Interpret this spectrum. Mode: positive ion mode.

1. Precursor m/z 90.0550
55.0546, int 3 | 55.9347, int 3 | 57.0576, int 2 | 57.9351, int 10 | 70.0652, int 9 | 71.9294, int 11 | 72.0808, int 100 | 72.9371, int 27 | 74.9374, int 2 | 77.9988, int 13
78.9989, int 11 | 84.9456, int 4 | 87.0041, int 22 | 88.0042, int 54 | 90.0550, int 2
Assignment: The ion is C3H8NO2+. Much of the strong signal is not assigned to this ion. tR 0.2 min.

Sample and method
Species: Mus musculus
MS platform: Q Exactive
Preparation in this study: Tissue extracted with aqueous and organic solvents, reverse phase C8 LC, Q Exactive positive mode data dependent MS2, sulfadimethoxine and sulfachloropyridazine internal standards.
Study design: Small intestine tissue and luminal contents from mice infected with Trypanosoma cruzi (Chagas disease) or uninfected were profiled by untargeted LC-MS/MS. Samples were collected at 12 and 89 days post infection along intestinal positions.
Sample metadata: time: 89 days post infection; setting: ileum; distance from anus: 15 cm; treatment: uninfected control; material: small intestine tissue; method: C8 reverse phase, positive mode, Q Exactive ddMS2; health: healthy
Dataset: Mice GIMap Small-Intestine Positive
